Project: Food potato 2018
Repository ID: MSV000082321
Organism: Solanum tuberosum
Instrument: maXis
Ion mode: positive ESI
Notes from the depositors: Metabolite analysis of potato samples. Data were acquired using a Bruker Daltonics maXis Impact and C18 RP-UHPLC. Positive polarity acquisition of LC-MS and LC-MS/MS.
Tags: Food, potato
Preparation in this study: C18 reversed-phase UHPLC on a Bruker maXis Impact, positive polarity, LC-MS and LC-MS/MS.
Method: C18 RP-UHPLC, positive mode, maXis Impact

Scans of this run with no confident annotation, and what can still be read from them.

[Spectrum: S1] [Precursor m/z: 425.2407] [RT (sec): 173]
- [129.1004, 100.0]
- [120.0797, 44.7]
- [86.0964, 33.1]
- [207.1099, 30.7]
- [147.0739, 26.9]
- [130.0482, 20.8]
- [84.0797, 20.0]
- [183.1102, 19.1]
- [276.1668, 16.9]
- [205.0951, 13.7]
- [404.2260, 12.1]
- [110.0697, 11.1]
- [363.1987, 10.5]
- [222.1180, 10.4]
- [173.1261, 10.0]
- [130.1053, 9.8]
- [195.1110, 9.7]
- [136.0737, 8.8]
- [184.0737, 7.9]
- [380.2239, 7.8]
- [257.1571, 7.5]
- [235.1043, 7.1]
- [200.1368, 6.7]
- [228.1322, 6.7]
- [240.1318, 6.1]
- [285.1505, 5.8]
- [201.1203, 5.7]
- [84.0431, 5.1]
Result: Low-mass fragments fit 86.0964 C5H12N+, 84.0797 C5H10N+.

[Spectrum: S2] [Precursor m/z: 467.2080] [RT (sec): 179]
- [187.1051, 100.0]
- [166.0832, 64.6]
- [129.1000, 51.9]
- [120.0786, 44.2]
- [163.0368, 32.2]
- [136.0727, 31.1]
- [253.1144, 27.1] C7H17N4O6+
- [220.0946, 21.3]
- [110.0696, 19.9] C5H8N3+
- [215.0974, 19.7] C4H15N4O6+
- [142.0823, 18.4]
- [86.0957, 18.2] C5H12N+
- [207.1107, 17.2] C11H15N2O2+
- [308.1908, 16.6]
- [169.0928, 14.2]
- [207.1363, 12.2] C13H19O2+
- [127.0831, 11.9]
- [72.0806, 10.8] C4H10N+
- [222.1092, 10.6]
- [84.0798, 10.5] C5H10N+
- [188.1073, 10.2]
- [227.0983, 9.3] C5H15N4O6+
- [177.0494, 9.2] C5H9N2O5+
- [130.0858, 8.7] C6H12NO2+
- [173.0893, 8.3]
- [70.0660, 8.2] C4H8N+
- [167.0795, 8.2] C8H11N2O2+
- [141.0990, 7.8]
Result: Ion C21H31N4O8+, likely [M+H]+ of C21H30N4O8; structure open. (p = 0.95).
Candidates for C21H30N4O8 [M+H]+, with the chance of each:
  CC(C)C(NC(=O)C(N)CC(=O)O)C(=O)NC(CO)C(=O)NC(Cc1ccccc1)C(=O)O (in silico): 17%
  O=CNC(CCCCNCC(=O)O)C(=O)NC(CO)C(=O)NC(Cc1ccccc1)C(=O)O (in silico): 3%
  other: 80%

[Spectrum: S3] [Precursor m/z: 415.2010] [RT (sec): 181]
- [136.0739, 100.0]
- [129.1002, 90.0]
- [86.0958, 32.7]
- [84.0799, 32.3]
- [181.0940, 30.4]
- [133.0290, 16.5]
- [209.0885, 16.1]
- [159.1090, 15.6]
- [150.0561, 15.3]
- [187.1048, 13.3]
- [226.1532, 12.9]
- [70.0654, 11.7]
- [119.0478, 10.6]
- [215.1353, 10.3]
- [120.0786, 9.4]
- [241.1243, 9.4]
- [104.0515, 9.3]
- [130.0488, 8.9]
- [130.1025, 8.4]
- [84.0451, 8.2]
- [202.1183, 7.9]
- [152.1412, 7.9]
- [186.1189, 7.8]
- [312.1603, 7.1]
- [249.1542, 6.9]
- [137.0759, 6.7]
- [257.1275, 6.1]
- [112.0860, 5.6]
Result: Low-mass fragments fit 86.0958 C5H12N+, 84.0799 C5H10N+, 84.0451 C4H6NO+, 70.0654 C4H8N+.

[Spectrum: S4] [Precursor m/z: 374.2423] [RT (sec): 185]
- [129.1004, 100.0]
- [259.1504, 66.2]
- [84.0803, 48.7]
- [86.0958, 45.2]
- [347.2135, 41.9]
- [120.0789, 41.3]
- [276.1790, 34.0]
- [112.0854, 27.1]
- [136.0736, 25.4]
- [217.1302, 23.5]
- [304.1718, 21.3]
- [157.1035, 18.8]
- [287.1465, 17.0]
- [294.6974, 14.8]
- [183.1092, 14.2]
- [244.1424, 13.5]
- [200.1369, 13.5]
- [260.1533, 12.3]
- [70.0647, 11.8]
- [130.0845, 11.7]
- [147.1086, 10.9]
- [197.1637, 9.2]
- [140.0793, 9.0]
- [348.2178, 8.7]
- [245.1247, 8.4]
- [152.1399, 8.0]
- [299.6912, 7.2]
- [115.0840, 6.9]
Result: Low-mass fragments fit 86.0958 C5H12N+, 84.0803 C5H10N+, 70.0647 C4H8N+.

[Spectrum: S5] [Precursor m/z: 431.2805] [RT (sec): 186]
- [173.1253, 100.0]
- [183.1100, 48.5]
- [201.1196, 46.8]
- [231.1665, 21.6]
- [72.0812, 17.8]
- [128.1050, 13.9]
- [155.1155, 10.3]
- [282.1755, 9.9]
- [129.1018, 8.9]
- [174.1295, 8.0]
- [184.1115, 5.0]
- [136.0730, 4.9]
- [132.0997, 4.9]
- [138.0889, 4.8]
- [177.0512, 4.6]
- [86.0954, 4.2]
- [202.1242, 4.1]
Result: Ion C20H39N4O6+, likely [M+H]+ of C20H38N4O6; structure open.

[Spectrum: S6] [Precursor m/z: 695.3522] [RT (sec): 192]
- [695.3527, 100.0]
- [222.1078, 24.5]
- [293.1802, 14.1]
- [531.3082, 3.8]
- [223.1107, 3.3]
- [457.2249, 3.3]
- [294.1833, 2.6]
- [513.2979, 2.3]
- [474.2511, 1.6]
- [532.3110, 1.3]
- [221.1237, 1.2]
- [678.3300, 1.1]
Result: Tentative formulas, best first: C38H51N2O10+, score 0.13.

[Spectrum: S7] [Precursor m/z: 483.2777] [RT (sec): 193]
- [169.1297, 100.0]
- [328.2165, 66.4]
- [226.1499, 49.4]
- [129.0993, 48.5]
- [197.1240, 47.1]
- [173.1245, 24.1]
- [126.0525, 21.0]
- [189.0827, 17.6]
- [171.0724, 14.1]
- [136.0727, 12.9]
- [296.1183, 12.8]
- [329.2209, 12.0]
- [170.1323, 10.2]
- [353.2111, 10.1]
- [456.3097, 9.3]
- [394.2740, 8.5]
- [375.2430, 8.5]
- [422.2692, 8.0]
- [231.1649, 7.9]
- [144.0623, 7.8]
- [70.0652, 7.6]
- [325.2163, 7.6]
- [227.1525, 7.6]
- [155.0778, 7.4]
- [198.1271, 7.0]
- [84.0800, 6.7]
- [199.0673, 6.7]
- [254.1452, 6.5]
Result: Low-mass fragments fit 84.0800 C5H10N+, 70.0652 C4H8N+.

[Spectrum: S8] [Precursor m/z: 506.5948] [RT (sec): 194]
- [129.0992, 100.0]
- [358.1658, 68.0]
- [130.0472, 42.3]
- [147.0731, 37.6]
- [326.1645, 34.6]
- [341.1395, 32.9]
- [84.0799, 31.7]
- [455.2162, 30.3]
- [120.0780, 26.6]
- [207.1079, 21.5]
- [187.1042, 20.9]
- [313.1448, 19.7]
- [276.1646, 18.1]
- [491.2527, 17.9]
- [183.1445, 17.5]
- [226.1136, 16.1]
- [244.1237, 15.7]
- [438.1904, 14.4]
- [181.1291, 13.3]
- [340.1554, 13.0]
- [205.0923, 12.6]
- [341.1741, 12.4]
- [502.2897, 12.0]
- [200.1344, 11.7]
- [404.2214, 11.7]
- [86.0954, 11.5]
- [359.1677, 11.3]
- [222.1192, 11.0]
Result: Low-mass fragments fit 86.0954 C5H12N+, 84.0799 C5H10N+.

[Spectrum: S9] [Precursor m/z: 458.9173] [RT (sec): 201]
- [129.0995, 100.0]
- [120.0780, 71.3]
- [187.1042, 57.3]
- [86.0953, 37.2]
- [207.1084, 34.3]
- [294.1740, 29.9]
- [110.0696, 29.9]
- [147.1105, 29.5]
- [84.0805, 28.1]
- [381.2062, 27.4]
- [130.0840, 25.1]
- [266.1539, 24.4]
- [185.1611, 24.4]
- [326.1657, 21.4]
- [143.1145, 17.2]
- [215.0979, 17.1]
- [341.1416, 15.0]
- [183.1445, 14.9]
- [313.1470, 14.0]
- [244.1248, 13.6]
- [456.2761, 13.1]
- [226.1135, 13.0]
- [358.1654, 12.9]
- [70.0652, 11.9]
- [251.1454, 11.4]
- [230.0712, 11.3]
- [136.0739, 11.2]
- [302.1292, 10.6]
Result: Low-mass fragments fit 86.0953 C5H12N+, 84.0805 C5H10N+, 70.0652 C4H8N+.

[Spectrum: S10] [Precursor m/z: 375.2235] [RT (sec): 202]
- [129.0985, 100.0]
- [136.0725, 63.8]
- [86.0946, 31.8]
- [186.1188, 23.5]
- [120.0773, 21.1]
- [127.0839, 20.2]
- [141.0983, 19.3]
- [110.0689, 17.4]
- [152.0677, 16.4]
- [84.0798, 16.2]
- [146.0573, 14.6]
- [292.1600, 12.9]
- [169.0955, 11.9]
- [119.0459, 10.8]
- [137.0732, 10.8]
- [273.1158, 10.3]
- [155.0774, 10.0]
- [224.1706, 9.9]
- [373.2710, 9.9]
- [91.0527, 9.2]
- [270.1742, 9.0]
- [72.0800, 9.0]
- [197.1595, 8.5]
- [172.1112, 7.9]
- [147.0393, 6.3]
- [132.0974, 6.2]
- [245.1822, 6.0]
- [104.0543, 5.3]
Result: Low-mass fragments fit 86.0946 C5H12N+, 84.0798 C5H10N+, 72.0800 C4H10N+.

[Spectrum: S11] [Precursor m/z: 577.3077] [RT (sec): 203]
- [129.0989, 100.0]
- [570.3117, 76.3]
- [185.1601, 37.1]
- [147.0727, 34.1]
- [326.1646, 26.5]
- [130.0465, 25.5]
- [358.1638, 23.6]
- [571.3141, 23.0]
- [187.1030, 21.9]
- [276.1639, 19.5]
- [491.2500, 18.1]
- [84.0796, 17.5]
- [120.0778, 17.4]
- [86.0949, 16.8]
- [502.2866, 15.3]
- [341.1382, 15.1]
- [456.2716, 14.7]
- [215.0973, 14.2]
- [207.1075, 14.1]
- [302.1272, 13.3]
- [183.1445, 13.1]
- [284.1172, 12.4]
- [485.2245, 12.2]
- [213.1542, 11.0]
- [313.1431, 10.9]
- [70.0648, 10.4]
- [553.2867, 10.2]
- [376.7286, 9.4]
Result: Low-mass fragments fit 86.0949 C5H12N+, 84.0796 C5H10N+, 70.0648 C4H8N+.

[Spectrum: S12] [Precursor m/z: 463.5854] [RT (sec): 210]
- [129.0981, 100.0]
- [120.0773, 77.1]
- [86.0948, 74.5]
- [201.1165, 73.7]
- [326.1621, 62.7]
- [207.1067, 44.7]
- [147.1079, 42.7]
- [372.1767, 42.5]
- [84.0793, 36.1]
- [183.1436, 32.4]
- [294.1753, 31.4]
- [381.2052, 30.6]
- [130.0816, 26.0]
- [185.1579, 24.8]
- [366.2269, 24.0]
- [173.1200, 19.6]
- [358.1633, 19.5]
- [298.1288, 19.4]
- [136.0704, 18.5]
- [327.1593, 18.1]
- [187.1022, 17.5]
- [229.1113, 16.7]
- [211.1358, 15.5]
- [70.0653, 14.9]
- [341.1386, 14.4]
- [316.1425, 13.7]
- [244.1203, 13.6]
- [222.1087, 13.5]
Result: Low-mass fragments fit 86.0948 C5H12N+, 84.0793 C5H10N+, 70.0653 C4H8N+.

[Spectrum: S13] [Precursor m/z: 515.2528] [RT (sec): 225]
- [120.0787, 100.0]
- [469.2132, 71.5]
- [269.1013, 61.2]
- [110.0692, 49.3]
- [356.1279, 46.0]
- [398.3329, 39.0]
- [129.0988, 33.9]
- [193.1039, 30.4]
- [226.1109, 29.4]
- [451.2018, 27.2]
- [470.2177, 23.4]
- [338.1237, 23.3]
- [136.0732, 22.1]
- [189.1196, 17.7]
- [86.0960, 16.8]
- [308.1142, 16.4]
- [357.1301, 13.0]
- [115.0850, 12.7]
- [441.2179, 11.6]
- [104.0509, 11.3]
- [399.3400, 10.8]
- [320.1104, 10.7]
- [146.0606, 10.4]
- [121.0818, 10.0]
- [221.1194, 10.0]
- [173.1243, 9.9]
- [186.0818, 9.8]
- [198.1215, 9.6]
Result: Losses from the precursor: C2H6O to 469.2132. Low-mass fragments fit 115.0850 C5H11N2O+, 86.0960 C5H12N+.

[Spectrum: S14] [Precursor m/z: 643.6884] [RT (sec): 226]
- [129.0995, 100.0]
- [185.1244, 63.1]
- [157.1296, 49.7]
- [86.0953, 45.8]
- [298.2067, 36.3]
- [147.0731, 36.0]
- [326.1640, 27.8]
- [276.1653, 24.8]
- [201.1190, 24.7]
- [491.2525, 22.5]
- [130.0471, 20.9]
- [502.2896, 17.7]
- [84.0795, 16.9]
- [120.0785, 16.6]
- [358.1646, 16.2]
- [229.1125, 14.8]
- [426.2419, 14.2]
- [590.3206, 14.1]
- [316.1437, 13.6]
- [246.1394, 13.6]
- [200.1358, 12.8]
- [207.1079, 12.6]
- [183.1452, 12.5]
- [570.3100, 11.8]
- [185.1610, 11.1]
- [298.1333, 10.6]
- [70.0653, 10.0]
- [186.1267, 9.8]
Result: Low-mass fragments fit 86.0953 C5H12N+, 84.0795 C5H10N+, 70.0653 C4H8N+.

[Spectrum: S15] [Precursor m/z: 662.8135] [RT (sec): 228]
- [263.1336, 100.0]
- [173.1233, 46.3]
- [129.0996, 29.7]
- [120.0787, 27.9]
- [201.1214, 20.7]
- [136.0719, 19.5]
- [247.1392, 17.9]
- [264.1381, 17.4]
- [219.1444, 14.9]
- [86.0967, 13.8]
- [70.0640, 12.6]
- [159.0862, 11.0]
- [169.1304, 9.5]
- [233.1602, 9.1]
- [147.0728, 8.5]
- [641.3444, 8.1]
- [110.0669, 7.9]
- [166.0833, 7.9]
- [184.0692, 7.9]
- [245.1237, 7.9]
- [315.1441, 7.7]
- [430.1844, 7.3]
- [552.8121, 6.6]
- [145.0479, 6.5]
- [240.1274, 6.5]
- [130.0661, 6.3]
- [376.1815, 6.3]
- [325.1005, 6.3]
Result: Low-mass fragments fit 86.0967 C5H12N+, 70.0640 C4H8N+.

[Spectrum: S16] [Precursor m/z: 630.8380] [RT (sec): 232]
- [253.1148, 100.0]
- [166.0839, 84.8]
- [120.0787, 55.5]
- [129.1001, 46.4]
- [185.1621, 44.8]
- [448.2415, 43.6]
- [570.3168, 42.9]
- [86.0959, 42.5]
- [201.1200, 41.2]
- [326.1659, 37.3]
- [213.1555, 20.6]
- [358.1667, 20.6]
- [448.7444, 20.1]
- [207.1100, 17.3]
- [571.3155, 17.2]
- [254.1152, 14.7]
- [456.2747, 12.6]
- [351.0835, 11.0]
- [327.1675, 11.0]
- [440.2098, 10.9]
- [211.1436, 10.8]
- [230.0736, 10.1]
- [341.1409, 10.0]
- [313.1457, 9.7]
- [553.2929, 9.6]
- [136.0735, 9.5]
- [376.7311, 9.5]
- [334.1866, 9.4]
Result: Low-mass fragments fit 86.0959 C5H12N+.

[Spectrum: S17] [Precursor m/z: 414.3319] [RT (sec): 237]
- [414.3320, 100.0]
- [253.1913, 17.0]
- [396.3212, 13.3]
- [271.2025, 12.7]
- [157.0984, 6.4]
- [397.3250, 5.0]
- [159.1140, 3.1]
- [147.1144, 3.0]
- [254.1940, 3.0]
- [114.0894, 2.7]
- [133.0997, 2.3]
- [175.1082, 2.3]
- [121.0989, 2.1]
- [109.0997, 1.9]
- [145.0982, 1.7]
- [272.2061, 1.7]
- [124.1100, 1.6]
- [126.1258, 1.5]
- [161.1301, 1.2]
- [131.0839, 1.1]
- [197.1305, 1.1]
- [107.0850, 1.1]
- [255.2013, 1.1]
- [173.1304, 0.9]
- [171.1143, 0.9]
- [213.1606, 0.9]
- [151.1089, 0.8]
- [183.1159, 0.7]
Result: The ion is C27H44NO2+. This scan alone may not settle the call.

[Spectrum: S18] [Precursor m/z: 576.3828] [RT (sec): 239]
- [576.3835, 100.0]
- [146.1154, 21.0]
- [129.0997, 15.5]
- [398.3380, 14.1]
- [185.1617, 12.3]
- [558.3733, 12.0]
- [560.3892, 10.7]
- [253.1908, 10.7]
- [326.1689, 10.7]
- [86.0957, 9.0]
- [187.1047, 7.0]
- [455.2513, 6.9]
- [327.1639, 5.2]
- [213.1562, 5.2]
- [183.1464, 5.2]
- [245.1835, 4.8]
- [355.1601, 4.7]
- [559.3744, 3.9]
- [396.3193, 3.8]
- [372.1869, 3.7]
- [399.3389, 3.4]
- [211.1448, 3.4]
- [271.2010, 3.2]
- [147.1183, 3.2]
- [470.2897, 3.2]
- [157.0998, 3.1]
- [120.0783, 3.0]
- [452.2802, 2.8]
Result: Best ion formula, uncertain: C33H54NO7+. This scan alone may not settle the call.

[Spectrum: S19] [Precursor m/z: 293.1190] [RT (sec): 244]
- [85.0277, 100.0] C4H5O2+
- [111.0425, 76.6] C6H7O2+
- [153.0513, 67.3]
- [171.0630, 36.2] C8H11O4+
- [129.0538, 35.6] C6H9O3+
- [83.0496, 24.4] C5H7O+
- [109.0273, 18.3] C6H5O2+
- [71.0487, 15.5] C4H7O+
- [147.0627, 15.5]
- [99.0432, 13.9] C5H7O2+
- [113.0576, 13.5]
- [127.0354, 13.4]
- [125.0565, 11.2]
- [121.0626, 11.2]
- [157.0444, 8.6]
- [201.0752, 8.5] C9H13O5+
- [71.0141, 7.8] C3H3O2+
- [239.0877, 7.8]
- [151.0740, 7.2] C9H11O2+
- [107.0470, 6.6]
- [97.0272, 6.3] C5H5O2+
- [95.0474, 6.3] C6H7O+
- [139.0376, 6.3] C7H7O3+
- [135.0432, 5.8] C8H7O2+
- [183.0604, 5.7]
- [165.0886, 5.7]
- [213.0695, 5.6]
- [154.0556, 5.3]
Result: Best ion formula, uncertain: C12H21O8+. This scan alone may not settle the call. (p = 0.65)
